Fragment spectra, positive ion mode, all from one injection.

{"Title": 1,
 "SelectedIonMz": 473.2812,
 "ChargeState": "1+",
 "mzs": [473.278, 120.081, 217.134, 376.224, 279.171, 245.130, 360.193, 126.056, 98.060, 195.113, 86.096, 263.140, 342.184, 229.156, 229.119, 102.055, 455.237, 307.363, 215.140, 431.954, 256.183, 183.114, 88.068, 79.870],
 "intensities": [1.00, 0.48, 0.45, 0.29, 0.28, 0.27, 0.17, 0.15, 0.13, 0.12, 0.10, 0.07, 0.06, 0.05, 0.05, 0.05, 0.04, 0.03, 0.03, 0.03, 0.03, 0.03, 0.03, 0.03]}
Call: C25H37N4O5+; most likely C25H36N4O5 as [M+H]+. No structure assigned. Class: Polypeptides. A better scan would help confirm this. (p = 0.86). Retention time: 189 s.
Peaks:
  473.278 C25H37N4O5+ precursor
  376.224 C20H30N3O4+ (loss of C5H7NO)
  360.193 C19H26N3O4+
  279.171 C15H23N2O3+
  263.140 C14H19N2O3+
  245.130 C14H17N2O2+
  229.156 C11H21N2O3+
  229.119 C10H17N2O4+
  217.134 C13H17N2O+
  215.140 C10H19N2O3+
  195.113 C10H15N2O2+
  183.114 C9H15N2O2+
  126.056 C6H8NO2+
  120.081 C8H10N+
  102.055 C4H8NO2+
  98.060 C5H8NO+
  86.096 C5H12N+

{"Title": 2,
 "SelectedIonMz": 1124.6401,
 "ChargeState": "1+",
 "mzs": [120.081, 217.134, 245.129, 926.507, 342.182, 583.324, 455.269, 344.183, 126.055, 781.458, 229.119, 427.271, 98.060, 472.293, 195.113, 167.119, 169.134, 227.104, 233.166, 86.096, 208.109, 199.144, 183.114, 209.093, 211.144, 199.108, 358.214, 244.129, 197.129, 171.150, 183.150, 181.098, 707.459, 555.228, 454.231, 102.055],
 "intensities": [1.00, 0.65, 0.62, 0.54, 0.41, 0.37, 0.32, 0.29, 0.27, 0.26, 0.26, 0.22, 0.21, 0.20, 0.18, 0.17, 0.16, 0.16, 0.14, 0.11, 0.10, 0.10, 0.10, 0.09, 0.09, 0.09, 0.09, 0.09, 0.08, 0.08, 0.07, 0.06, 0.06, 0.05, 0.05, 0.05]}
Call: Small ions: 120.081 C8H10N+, 102.055 C4H8NO2+, 86.096 C5H12N+. Often a marker: 120.081 (phenylalanine immonium); isomers are possible. No confident formula. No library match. Retention time: 189 s.

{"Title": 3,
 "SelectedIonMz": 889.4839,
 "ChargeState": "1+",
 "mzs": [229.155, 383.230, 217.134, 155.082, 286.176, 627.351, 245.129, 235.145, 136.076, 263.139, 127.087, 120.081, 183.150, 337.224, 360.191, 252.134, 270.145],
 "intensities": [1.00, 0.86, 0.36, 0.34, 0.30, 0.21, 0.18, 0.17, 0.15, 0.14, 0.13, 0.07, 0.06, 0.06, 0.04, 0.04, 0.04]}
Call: [M+H]+ of C46H64N8O10; a weak lead is CCC(C)C(NC(=O)C1CCCN1C(=O)CNC(=O)C1CCCN1C(=O)C(Cc1ccccc1)NC(=O)C1CCCN1C(=O)C(Cc1ccc(O)cc1)NC(=O)C(N)C(C)C)C(=O)O or something close to it. Class: Carboxylic acids and derivatives. (p = 0.51). Retention time: 190 s.
Candidates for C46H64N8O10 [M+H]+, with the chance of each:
  CCC(C)C(NC(=O)C1CCCN1C(=O)CNC(=O)C1CCCN1C(=O)C(Cc1ccccc1)NC(=O)C1CCCN1C(=O)C(Cc1ccc(O)cc1)NC(=O)C(N)C(C)C)C(=O)O (0.37)
  CCC(C)C(NC(=O)C1CCCN1C(=O)CNC(=O)C1CCCN1C(=O)C(Cc1ccccc1)NC(=O)C1CCCN1C(=O)C(NC(=O)C(N)Cc1ccc(O)cc1)C(C)C)C(=O)O (in silico) (0.03)
  other (0.60)
Peaks:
  252.134 C12H18N3O3+
  245.129 C14H17N2O2+
  235.145 C13H19N2O2+
  229.155 C11H21N2O3+
  217.134 C13H17N2O+
  183.150 C10H19N2O+
  155.082 C7H11N2O2+
  136.076 C8H10NO+
  127.087 C6H11N2O+
  120.081 C8H10N+

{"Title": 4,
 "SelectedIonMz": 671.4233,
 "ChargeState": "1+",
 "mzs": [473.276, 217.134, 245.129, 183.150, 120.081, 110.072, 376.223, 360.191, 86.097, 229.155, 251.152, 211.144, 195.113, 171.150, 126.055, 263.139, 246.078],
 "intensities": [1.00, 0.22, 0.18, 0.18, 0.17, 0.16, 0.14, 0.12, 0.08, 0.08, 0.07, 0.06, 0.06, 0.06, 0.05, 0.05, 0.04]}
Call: Small ions: 120.081 C8H10N+, 86.097 C5H12N+. Often a marker: 120.081 (phenylalanine immonium); isomers are possible. No confident formula. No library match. Retention time: 195 s.

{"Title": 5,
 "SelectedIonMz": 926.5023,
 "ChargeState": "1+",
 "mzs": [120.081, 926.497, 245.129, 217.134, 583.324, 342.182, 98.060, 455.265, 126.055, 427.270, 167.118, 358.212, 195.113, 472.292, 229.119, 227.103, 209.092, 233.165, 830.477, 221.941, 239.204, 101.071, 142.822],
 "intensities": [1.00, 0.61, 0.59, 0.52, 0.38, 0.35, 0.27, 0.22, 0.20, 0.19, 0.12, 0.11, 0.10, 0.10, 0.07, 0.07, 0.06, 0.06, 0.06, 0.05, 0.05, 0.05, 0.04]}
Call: [M+H]+ of C45H67N9O12; a weak lead is CCC(C)C(NC(=O)C(Cc1ccccc1)NC(=O)C1CCCN1C(=O)C1CCCN1C(=O)C(N)C(C)C)C(=O)NC(CCC(N)=O)C(=O)N1CCCC1C(=O)NC(CCC(=O)O)C(=O)O or something close to it. Class: Polypeptides. (p = 0.51). Retention time: 196 s.
Peaks:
  926.497 C45H68N9O12+ precursor
  245.129 C14H17N2O2+
  233.165 C14H21N2O+
  217.134 C13H17N2O+
  209.092 C10H13N2O3+
  195.113 C10H15N2O2+
  167.118 C9H15N2O+
  126.055 C6H8NO2+
  120.081 C8H10N+
  101.071 C4H9N2O+
  98.060 C5H8NO+

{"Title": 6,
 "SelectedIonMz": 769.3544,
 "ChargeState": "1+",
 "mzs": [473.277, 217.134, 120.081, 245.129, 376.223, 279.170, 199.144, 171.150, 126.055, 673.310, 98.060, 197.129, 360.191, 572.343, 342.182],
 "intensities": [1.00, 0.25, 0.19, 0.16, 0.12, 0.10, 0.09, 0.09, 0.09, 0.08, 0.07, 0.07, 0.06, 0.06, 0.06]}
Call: C39H50N6NaO9+; most likely C39H50N6O9 as [M+Na]+. No structure assigned. Class: Polypeptides. A better scan would help confirm this. (p = 0.89). Retention time: 198 s.
Peaks:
  217.134 C13H17N2O+
  199.144 C10H19N2O2+
  171.150 C9H19N2O+
  126.055 C6H8NO2+
  120.081 C8H10N+
  98.060 C5H8NO+

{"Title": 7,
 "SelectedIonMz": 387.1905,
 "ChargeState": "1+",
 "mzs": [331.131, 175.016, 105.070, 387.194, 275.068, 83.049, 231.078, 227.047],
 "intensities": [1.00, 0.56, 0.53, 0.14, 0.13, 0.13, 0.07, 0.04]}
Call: Best ion formula, uncertain: C21H27N2O5+. (p = 0.76). Retention time: 285 s.
Peaks:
  387.194 C21H27N2O5+ precursor
  331.131 C17H19N2O5+ (loss of C4H8)
  275.068 C13H11N2O5+
  231.078 C12H11N2O3+
  227.047 C12H7N2O3+
  105.070 C8H9+
  83.049 C5H7O+

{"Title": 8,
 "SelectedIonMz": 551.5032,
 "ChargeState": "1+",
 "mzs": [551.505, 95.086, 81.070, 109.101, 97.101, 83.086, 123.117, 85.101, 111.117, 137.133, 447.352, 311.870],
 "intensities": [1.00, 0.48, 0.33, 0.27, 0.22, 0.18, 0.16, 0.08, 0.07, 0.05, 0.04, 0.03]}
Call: Best ion formula, uncertain: C35H67O4+. Class: Glycerolipids. (p = 0.70). Retention time: 288 s.
Peaks:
  551.505 C35H67O4+ precursor
  137.133 C10H17+
  123.117 C9H15+
  111.117 C8H15+
  109.101 C8H13+
  97.101 C7H13+
  95.086 C7H11+
  85.101 C6H13+
  83.086 C6H11+
  81.070 C6H9+

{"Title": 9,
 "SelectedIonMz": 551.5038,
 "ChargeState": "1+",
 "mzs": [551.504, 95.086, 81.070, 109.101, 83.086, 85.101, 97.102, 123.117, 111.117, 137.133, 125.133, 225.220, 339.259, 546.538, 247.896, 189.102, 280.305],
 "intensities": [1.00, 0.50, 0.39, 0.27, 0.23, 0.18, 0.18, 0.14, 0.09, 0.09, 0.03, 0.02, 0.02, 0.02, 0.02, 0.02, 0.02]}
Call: Best ion formula, uncertain: C35H67O4+. Class: Glycerolipids. (p = 0.70). Retention time: 293 s.
Peaks:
  551.504 C35H67O4+ precursor
  225.220 C15H29O+
  137.133 C10H17+
  125.133 C9H17+
  123.117 C9H15+
  111.117 C8H15+
  109.101 C8H13+
  97.102 C7H13+
  95.086 C7H11+
  85.101 C6H13+
  83.086 C6H11+
  81.070 C6H9+

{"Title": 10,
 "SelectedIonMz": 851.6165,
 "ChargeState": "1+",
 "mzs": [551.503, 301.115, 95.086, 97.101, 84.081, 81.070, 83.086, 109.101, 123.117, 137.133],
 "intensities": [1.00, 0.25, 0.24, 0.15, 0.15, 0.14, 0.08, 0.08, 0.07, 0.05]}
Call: [M+H]+ of C44H87N2O11P; a weak lead is CCCCCCCCCCCCCCCCC(=O)OCC(COP(=O)(O)OCC(O)COC(=O)C(N)CCCCN)OC(=O)CCCCCCCCCCCCCC or something close to it. Class: Glycerophospholipids. (p = 0.52). Retention time: 298 s.
Candidates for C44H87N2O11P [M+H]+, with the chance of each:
  CCC(C)CCCCCCCCCCCCC(=O)OCC(COP(=O)(O)OCC(O)COC(=O)C(N)CCCCN)OC(=O)CCCCCCCCCCC(C)CC (0.29)
  CCCCCCCCCCCCCCCC(=O)OCC(COP(=O)(O)OCC(O)COC(=O)C(N)CCCCN)OC(=O)CCCCCCCCCCCCCCC (0.17)
  CCCCCCCCCCCCCCCCC(=O)OCC(COP(=O)(O)OCC(O)COC(=O)C(N)CCCCN)OC(=O)CCCCCCCCCCCCCC (0.13)
  other (0.41)
Peaks:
  137.133 C10H17+
  123.117 C9H15+
  109.101 C8H13+
  97.101 C7H13+
  95.086 C7H11+
  84.081 C5H10N+
  83.086 C6H11+
  81.070 C6H9+

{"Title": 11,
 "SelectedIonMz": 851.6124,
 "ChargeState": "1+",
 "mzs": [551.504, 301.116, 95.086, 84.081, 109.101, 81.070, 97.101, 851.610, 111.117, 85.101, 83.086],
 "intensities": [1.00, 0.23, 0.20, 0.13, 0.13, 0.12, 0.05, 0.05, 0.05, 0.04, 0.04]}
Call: [M+H]+ of C44H87N2O11P; a weak lead is CCCCCCCCCCCCCCCCC(=O)OCC(COP(=O)(O)OCC(O)COC(=O)C(N)CCCCN)OC(=O)CCCCCCCCCCCCCC or something close to it. Class: Glycerophospholipids. (p = 0.52). Retention time: 298 s.
Candidates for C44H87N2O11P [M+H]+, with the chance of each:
  CCC(C)CCCCCCCCCCCCC(=O)OCC(COP(=O)(O)OCC(O)COC(=O)C(N)CCCCN)OC(=O)CCCCCCCCCCC(C)CC (0.29)
  CCCCCCCCCCCCCCCC(=O)OCC(COP(=O)(O)OCC(O)COC(=O)C(N)CCCCN)OC(=O)CCCCCCCCCCCCCCC (0.17)
  CCCCCCCCCCCCCCCCC(=O)OCC(COP(=O)(O)OCC(O)COC(=O)C(N)CCCCN)OC(=O)CCCCCCCCCCCCCC (0.13)
  other (0.41)
Peaks:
  851.610 C44H88N2O11P+ precursor
  111.117 C8H15+
  109.101 C8H13+
  97.101 C7H13+
  95.086 C7H11+
  85.101 C6H13+
  84.081 C5H10N+
  83.086 C6H11+
  81.070 C6H9+

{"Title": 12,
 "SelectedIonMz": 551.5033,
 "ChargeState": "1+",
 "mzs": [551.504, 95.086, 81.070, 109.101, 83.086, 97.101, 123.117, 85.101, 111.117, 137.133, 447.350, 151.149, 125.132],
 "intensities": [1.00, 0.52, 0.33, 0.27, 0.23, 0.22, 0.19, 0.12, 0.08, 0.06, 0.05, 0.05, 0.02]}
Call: Best ion formula, uncertain: C35H67O4+. Class: Glycerolipids. (p = 0.70). Retention time: 299 s.
Peaks:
  551.504 C35H67O4+ precursor
  151.149 C11H19+
  137.133 C10H17+
  125.132 C9H17+
  123.117 C9H15+
  111.117 C8H15+
  109.101 C8H13+
  97.101 C7H13+
  95.086 C7H11+
  85.101 C6H13+
  83.086 C6H11+
  81.070 C6H9+

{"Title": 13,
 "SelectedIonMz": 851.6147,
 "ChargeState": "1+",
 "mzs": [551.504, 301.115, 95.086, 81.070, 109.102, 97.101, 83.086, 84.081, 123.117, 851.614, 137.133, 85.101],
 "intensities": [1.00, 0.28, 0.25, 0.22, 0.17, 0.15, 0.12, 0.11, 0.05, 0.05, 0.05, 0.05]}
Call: [M+H]+ of C44H87N2O11P; a weak lead is CCCCCCCCCCCCCCCCC(=O)OCC(COP(=O)(O)OCC(O)COC(=O)C(N)CCCCN)OC(=O)CCCCCCCCCCCCCC or something close to it. Class: Glycerophospholipids. (p = 0.52). Retention time: 303 s.
Candidates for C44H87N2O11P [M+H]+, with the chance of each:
  CCC(C)CCCCCCCCCCCCC(=O)OCC(COP(=O)(O)OCC(O)COC(=O)C(N)CCCCN)OC(=O)CCCCCCCCCCC(C)CC (0.29)
  CCCCCCCCCCCCCCCC(=O)OCC(COP(=O)(O)OCC(O)COC(=O)C(N)CCCCN)OC(=O)CCCCCCCCCCCCCCC (0.17)
  CCCCCCCCCCCCCCCCC(=O)OCC(COP(=O)(O)OCC(O)COC(=O)C(N)CCCCN)OC(=O)CCCCCCCCCCCCCC (0.13)
  other (0.41)
Peaks:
  851.614 C44H88N2O11P+ precursor
  137.133 C10H17+
  123.117 C9H15+
  109.102 C8H13+
  97.101 C7H13+
  95.086 C7H11+
  85.101 C6H13+
  84.081 C5H10N+
  83.086 C6H11+
  81.070 C6H9+

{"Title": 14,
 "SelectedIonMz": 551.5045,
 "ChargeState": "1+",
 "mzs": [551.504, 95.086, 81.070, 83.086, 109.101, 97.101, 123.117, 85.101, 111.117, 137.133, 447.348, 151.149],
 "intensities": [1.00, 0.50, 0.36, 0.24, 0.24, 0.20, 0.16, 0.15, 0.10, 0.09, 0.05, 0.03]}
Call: Best ion formula, uncertain: C35H67O4+. Class: Glycerolipids. (p = 0.70). Retention time: 304 s.
Peaks:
  551.504 C35H67O4+ precursor
  151.149 C11H19+
  137.133 C10H17+
  123.117 C9H15+
  111.117 C8H15+
  109.101 C8H13+
  97.101 C7H13+
  95.086 C7H11+
  85.101 C6H13+
  83.086 C6H11+
  81.070 C6H9+

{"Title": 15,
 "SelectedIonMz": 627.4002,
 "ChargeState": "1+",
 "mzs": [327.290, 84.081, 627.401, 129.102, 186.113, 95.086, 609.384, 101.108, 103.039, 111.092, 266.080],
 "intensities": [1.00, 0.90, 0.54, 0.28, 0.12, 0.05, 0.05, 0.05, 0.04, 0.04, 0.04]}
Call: Small ions: 95.086 C7H11+, 84.081 C5H10N+. Often a marker: 84.081 (lysine or pipecolate immonium); isomers are possible. No confident formula. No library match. Retention time: 305 s.

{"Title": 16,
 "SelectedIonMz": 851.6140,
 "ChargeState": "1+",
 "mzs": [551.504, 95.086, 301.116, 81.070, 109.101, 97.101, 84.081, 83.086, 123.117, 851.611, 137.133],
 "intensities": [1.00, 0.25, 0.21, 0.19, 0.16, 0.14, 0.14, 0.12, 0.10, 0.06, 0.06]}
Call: [M+H]+ of C44H87N2O11P; a weak lead is CCCCCCCCCCCCCCCCC(=O)OCC(COP(=O)(O)OCC(O)COC(=O)C(N)CCCCN)OC(=O)CCCCCCCCCCCCCC or something close to it. Class: Glycerophospholipids. (p = 0.52). Retention time: 308 s.
Candidates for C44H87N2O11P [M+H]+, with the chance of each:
  CCC(C)CCCCCCCCCCCCC(=O)OCC(COP(=O)(O)OCC(O)COC(=O)C(N)CCCCN)OC(=O)CCCCCCCCCCC(C)CC (0.29)
  CCCCCCCCCCCCCCCC(=O)OCC(COP(=O)(O)OCC(O)COC(=O)C(N)CCCCN)OC(=O)CCCCCCCCCCCCCCC (0.17)
  CCCCCCCCCCCCCCCCC(=O)OCC(COP(=O)(O)OCC(O)COC(=O)C(N)CCCCN)OC(=O)CCCCCCCCCCCCCC (0.13)
  other (0.41)
Peaks:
  851.611 C44H88N2O11P+ precursor
  137.133 C10H17+
  123.117 C9H15+
  109.101 C8H13+
  97.101 C7H13+
  95.086 C7H11+
  84.081 C5H10N+
  83.086 C6H11+
  81.070 C6H9+

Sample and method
Organism or sample type: Bacillus subtilis
Instrument: Q Exactive
Preparation in this study: Extracts of B. subtilis analysed by LC-MS/MS on a Q Exactive; features processed with MZmine2 and Ion Identity Networking.
Genotype: surfactin (srf) cluster knockout
Title: IIN - Bacillus subtilis delta-SRF
Tags: Metabolomics, Surfactine, Bacillus subtilis, Ion Identity Networking
